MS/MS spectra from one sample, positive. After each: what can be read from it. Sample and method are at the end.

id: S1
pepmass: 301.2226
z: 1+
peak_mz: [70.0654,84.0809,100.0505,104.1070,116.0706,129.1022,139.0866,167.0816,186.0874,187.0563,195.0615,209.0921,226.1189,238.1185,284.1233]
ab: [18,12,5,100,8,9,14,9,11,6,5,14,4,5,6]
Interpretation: Small ions: 139.0866 C7H11N2O+, 129.1022 C6H13N2O+, 116.0706 C5H10NO2+, 104.1070 C5H14NO+, 100.0505 C3H6N3O+, 84.0809 C5H10N+, 70.0654 C4H8N+. Possible markers: 104.1070 (choline), 70.0654 (proline immonium). Candidate ion formulas, none certain: C14H29N4O3+, score 0.15. RT = 1.0 min

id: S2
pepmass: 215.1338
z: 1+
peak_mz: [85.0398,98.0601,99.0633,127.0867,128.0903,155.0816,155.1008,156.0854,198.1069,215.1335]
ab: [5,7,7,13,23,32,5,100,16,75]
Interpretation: The ion is C8H16N5O2+. The selected precursor is its M+1 isotope peak. RT = 1.1 min

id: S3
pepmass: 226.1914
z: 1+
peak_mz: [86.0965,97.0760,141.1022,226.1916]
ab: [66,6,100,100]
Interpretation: Ion C12H24N3O+, likely [M+H]+ of C12H23N3O; structure open. Estimated probability 0.81. RT = 1.1 min.
Fragment ions: 226.1916 = precursor | 141.1022 = C7H13N2O+ (loss of C5H11N) | 97.0760 = C5H9N2+ | 86.0965 = C5H12N+

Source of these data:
Source: Ampelomyces
Mass spectrometer: Q Exactive
Preparation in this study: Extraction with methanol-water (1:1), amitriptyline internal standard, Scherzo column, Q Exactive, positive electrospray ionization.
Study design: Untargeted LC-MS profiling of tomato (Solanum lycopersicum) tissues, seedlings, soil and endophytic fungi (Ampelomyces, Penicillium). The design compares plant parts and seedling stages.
This injection: material: fungal Mycelia; extract: methanol-water (1:1); method: Scherzo column, positive ESI, Q Exactive
Study: Tomato Endophyte Positive Mode
Tags: Tomato, Endophyte
Repository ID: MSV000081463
